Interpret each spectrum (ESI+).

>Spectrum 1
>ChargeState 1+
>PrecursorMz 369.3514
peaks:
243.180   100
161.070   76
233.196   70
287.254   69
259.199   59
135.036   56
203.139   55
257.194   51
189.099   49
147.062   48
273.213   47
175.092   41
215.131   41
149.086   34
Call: Ion formula C27H45+; adduct and structure open. A better scan would help confirm this. Much of the strong signal is not assigned to this ion. Observed at 28.9 min.

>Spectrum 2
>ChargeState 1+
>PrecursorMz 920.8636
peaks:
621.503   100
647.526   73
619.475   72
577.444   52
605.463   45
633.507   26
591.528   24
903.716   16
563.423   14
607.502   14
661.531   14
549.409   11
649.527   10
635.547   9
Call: Tentative composition C58H114NO6+. Much of the strong signal is not assigned to this ion. Observed at 29.1 min.

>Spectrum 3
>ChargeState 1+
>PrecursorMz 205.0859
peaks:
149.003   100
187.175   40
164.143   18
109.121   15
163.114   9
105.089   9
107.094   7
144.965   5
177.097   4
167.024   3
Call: Tentative composition C12H13O3+. A better scan would help confirm this. Much of the strong signal is not assigned to this ion. Observed at 29.1 min.

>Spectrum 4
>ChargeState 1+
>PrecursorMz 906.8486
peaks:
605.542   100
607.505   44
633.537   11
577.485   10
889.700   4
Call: Ion formula C57H112NO6+; adduct and structure open. A better scan would help confirm this. Observed at 28.9 min.

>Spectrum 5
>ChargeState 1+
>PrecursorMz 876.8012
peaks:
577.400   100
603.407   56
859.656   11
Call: Tentative composition C55H106NO6+. Much of the strong signal is not assigned to this ion. Observed at 29.2 min.

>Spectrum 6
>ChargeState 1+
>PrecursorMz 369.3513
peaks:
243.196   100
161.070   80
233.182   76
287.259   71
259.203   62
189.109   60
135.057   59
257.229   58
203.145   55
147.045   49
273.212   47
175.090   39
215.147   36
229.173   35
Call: Ion formula C27H45+; adduct and structure open. A better scan would help confirm this. Much of the strong signal is not assigned to this ion. Observed at 29.2 min.

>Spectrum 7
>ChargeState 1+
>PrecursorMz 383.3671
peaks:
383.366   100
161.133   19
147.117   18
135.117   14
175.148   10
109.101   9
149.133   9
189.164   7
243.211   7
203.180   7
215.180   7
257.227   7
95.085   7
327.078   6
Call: Ion formula C28H47+; adduct and structure open. (p = 1.00). Observed at 29.0 min.
Assigned peaks: 95.085 C7H11+; 109.101 C8H13+; 135.117 C10H15+; 147.117 C11H15+; 149.133 C11H17+; 161.133 C12H17+; 175.148 C13H19+; 189.164 C14H21+; 203.180 C15H23+; 215.180 C16H23+; 243.211 C18H27+; 257.227 C19H29+; 383.366 precursor
Candidates, with the chance of each: Campesterol, CC(C)C(C)CCC(C)C1CCC2C3CC=C4CC(O)CCC4(C)C3CCC12C as [M+H-H2O]+ (0.30); 6alpha-hydroxycampestanol, CC(C)C(C)CCC(C)C1CCC2C3CC(O)C4CC(O)CCC4(C)C3CCC12C as [M+H-2H2O]+ (0.04); none of these (0.66)

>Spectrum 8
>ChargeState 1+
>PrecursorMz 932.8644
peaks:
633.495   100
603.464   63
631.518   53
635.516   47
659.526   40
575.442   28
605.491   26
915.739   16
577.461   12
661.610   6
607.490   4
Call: Tentative composition C59H114NO6+. Much of the strong signal is not assigned to this ion. Observed at 28.9 min.

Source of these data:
Source: Homo sapiens
MS platform: LTQ Velos ETD
Preparation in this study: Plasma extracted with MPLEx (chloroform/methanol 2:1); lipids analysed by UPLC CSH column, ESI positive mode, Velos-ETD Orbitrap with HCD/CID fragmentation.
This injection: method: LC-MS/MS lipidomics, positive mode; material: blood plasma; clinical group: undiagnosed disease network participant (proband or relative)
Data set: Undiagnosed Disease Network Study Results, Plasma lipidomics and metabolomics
